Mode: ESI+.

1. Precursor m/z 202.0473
61.0402/43
100.1122/21
105.0337/100 C7H5O+ benzoyl
115.0540/4 C9H7+ loss of H2NNaO3
121.0640/2
125.0236/3
125.0970/3
129.1404/3
133.0648/6 C9H9O+ loss of NNaO2
134.0600/20 C8H8NO+ loss of CHNaO2
139.0754/18
160.1332/14
162.0552/56 C9H8NO2+ loss of HNaO
167.0707/5
167.1067/3
185.0447/16 C9H8NNaO2+•
189.9363/3
192.0293/5
202.0473/22 precursor
Which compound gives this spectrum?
Likely Hippuric acid, O=C(O)CNC(=O)c1ccccc1 (C9H9NO3, [M+Na]+). Likely class: Benzene and substituted derivatives. This ion alone may not settle the call. (p = 0.81). tR 1.5 min.

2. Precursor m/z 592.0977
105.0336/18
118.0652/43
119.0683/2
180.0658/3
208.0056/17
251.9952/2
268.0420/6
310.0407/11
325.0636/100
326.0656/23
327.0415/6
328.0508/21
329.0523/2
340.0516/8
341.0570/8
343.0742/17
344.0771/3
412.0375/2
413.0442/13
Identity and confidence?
Tentative formulas, best first: C22H26NO16S+ 0.87. If C22H26NO16S+: main product ions: 341.0570 C7H17O15+, 340.0516 C10H14NO12+, 328.0508 C9H14NO12+, 327.0415 C6H15O15+, 310.0407 C9H12NO11+, 268.0420 C15H10NO2S+, 208.0056 C9H6NO3S+, 118.0652 C8H8N+, 105.0336 C7H5O+. tR 1.4 min.

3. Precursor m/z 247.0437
60.0813/4
61.0401/5
85.0286/33 C4H5O2+
91.0542/5 C7H7+
92.0140/3
99.0442/72 C5H7O2+
119.0847/4
124.0868/11
125.0599/3
130.0496/4
134.0598/13
163.0036/3
177.9673/13
183.0454/22 C7H12NaO2S+ loss of CH4OS
187.0966/13
207.0266/100
247.0434/15 precursor
What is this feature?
Likely formula C8H16O3S2 ([M+Na]+, ion C8H16NaO3S2+). This ion alone may not settle the call. (p = 0.72). tR 1.6 min.

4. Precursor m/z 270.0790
84.0446/7 C4H6NO+
88.0395/100 C3H6NO2+
89.0425/3
91.0543/92 C7H7+
92.0576/7
112.0394/10 C5H6NO2+
113.0597/5 C6H9O2+
130.0500/92 C5H8NO3+
131.0536/6
161.0634/4
162.0221/12 C5H8NO3S+
182.0636/2
207.0517/2
225.0607/4
230.0423/3
Annotation?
Likely formula C12H15NO4S ([M+H]+, ion C12H16NO4S+). (p = 0.75). tR 1.6 min.
Chance of each structure for C12H15NO4S [M+H]+: 2-acetamido-3-benzylsulfinylpropanoic acid, CC(=O)NC(C[S+]([O-])Cc1ccccc1)C(=O)O 0.34; none of these 0.66

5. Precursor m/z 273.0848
57.0849/1
58.9805/1
61.0129/1
74.0240/1 C2H4NO2+
76.0395/2 C2H6NO2+
77.8843/1
95.0490/2 C6H7O+
105.0334/9 C7H5O+
106.0370/1
110.0601/2 C6H8NO+
115.8737/1
121.0286/13 C7H5O2+
123.0528/5 C4H8N2NaO+
130.0499/3 C5H8NO3+
134.0597/1 C8H8NO+
136.0755/1 C8H10NO+
137.0234/2 C7H5O3+
162.0549/6 C9H8NO2+
164.0726/1
180.0650/5 C9H10NO3+ loss of C3H4NNaO
198.0764/2 C9H12NO4+ loss of C3H2NNa
255.0170/1
255.0984/1
256.0580/21 C12H11NNaO4+ loss of NH3
257.0593/2
273.0842/100 precursor
Best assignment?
Best ion formula, uncertain: C12H14N2NaO4+. (p = 0.84). tR 1.4 min.

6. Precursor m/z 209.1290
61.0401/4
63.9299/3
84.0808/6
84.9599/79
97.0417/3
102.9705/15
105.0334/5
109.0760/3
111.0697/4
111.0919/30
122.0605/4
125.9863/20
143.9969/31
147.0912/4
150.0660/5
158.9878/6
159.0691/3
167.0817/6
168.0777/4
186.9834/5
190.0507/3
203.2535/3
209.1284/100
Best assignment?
Low-mass fragments fit 167.0817 C8H11N2O2+, 111.0919 C6H11N2+, 84.0808 C5H10N+. tR 1.3 min.

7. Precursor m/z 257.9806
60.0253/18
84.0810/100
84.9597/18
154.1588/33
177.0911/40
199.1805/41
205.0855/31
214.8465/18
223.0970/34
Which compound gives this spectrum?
No annotation. tR 1.3 min.

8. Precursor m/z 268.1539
60.9728/4
83.0604/5
88.0395/5 C3H6NO2+
105.0335/8 C7H5O+
113.9637/9
126.0219/6
141.9570/4
162.0908/4 C10H12NO+
202.9994/4
204.1393/9 C13H18NO+ loss of CH2O2 + H2O
227.7903/4
232.1341/28 C14H18NO2+ loss of 2 H2O
250.1436/48 C14H20NO3+ loss of H2O
251.1473/8
268.1539/100 precursor
Annotation?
Best ion formula, uncertain: C14H22NO4+. (p = 0.87). tR 1.3 min.

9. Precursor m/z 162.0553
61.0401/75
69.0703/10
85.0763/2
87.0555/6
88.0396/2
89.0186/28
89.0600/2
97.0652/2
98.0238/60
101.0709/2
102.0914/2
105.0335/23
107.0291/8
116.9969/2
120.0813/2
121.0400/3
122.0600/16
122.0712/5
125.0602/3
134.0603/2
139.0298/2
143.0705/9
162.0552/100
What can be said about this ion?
Best ion formula, uncertain: C9H8NO2+. This ion alone may not settle the call. tR 1.6 min.

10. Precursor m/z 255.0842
62.0709/4
63.0016/4
76.0068/5
76.0396/10
84.9597/6
91.0544/7 C7H7+
103.9481/4
137.0598/100 C8H9O2+
138.0630/7
169.0108/6 C5H6NaO5+ loss of C5H10O
179.0706/38 C10H11O3+ loss of H5NaO3
213.0741/20 C8H14NaO5+ loss of C2H2O
237.0744/5 C10H14NaO5+ loss of H2O
255.0834/79 precursor
Annotation?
Best ion formula, uncertain: C10H16NaO6+. (p = 0.63). tR 1.6 min.

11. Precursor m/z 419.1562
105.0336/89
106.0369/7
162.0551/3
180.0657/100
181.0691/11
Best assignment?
Tentative formulas, best first: C22H22F3N2O3+ 0.62; C19H23N4O7+ 0.38. The first would be C22H21F3N2O3 as [M+H]+. If C22H22F3N2O3+: fragment formulas: 180.0657 C9H10NO3+, 105.0336 C7H5O+. tR 1.4 min.

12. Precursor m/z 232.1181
57.0704/38 C4H9+
61.0401/5
81.0336/2
84.0447/25 C4H6NO+
85.0650/6 C5H9O+
102.0551/15 C4H8NO2+
122.0600/5 C7H8NO+
130.0500/64 C5H8NO3+
134.0607/3
148.0603/62 C5H10NO4+ loss of C5H8O
154.0864/4
162.0552/33 C9H8NO2+ loss of CH10O3
163.0589/4
190.0499/100
191.0536/18
191.0834/3
196.1318/3
214.1050/3
214.1436/3
232.1192/4 precursor
Annotation?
Likely formula C10H17NO5 ([M+H]+, ion C10H18NO5+). Likely class: Carboxylic acids and derivatives. (p = 0.98). tR 1.3 min.

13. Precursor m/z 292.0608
61.0402/3
81.0702/6 C6H9+
88.0395/2
90.0549/2
99.0806/9 C6H11O+
105.0336/3
139.0237/12
152.0319/100 C5H7NNaO3+
153.0353/7
154.1594/2
201.0067/3
251.0484/3
292.0623/3 precursor
What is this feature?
Best ion formula, uncertain: C12H15NNaO4S+. This ion alone may not settle the call. (p = 0.80). tR 1.5 min.

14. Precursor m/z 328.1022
105.0337/6 C7H5O+
110.0601/69 C6H8NO+
111.0637/4
134.0600/8 C8H8NO+
152.0708/100 C8H10NO2+
153.0743/10
Which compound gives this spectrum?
[M+H]+ of C14H17NO8; a weak lead is CC(=O)Nc1ccccc1OC1OC(C(=O)O)C(O)C(O)C1O or something close to it. (p = 0.56). tR 1.4 min.
Chance of each structure for C14H17NO8 [M+H]+: CC(=O)Nc1ccccc1OC1OC(C(=O)O)C(O)C(O)C1O 0.56; Acetaminophen glucuronide, CC(=O)Nc1ccc(OC2OC(C(=O)O)C(O)C(O)C2O)cc1 0.11; CC(=O)Nc1ccc(OC(=O)C2OC(O)C(O)C(O)C2O)cc1 0.04; none of these 0.29

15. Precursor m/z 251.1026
83.0606/5 C4H7N2+
84.0446/11 C4H6NO+
101.0711/5 C4H9N2O+
105.0336/100 C7H5O+ benzoyl
106.0369/8
122.0601/18 C7H8NO+
129.0659/17 C5H9N2O2+
233.0923/3
234.0758/5 C12H12NO4+ loss of NH3
251.1025/4 precursor
Identity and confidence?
Likely 5-amino-2-benzamido-5-oxopentanoic acid, NC(=O)CCC(NC(=O)c1ccccc1)C(=O)O (C12H14N2O4, [M+H]+). (p = 0.72). tR 1.4 min.
Chance of each structure for C12H14N2O4 [M+H]+: 5-amino-2-benzamido-5-oxopentanoic acid, NC(=O)CCC(NC(=O)c1ccccc1)C(=O)O 0.72; none of these 0.28

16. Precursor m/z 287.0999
67.0546/6 C5H7+
81.0699/3 C6H9+
85.0652/4 C5H9O+
88.0395/23 C3H6NO2+
91.0543/17 C7H7+
105.0337/4 C7H5O+
112.0391/3 C5H6NO2+
113.0597/15 C6H9O2+
116.0701/6 C5H10NO2+
123.0525/6 C4H8N2NaO+
130.0501/40 C5H8NO3+
131.0704/11 C6H11O3+
139.0752/4 C8H11O2+
148.0042/12
152.0312/3 C5H7NNaO3+
162.0233/4
183.0453/52
209.0456/4
217.0381/19
223.0559/7
223.0860/3
235.0484/12
246.0775/5
247.0435/81
252.7664/3
270.0738/16 C13H13NNaO4+ loss of NH3
277.7217/3
287.0999/100 precursor
Identity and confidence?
Ion formula C13H16N2NaO4+; adduct and structure open. Likely class: Carboxylic acids and derivatives. This ion alone may not settle the call. (p = 0.96). tR 1.6 min.

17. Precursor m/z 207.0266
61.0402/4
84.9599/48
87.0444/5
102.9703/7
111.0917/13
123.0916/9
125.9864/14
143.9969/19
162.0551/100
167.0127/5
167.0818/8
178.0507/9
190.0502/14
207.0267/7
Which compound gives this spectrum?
No annotation. tR 1.6 min.

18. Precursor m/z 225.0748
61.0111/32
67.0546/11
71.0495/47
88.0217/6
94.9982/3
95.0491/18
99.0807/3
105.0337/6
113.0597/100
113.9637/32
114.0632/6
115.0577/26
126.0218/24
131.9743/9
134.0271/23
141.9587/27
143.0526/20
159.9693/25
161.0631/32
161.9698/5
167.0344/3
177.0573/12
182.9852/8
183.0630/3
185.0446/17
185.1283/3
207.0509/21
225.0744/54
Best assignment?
Low-mass fragments fit 113.0597 C6H9O2+, 95.0491 C6H7O+, 71.0495 C4H7O+, 67.0546 C5H7+. tR 1.6 min.

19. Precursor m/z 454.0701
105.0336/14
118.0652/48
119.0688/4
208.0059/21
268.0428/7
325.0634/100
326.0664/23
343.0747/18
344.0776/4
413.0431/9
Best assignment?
Low-mass fragments fit 118.0652 C8H8N+. Tentative formulas, best first: C21H16N3O7S+ 0.42. tR 1.5 min.

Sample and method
Species: Rattus norvegicus
MS platform: Q Exactive
Preparation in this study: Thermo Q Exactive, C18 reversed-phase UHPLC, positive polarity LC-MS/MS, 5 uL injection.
Method: C18 RP-UHPLC, Q Exactive, positive mode
Material: urine
Keywords: Urine, Plasma, metabolomics
Accession: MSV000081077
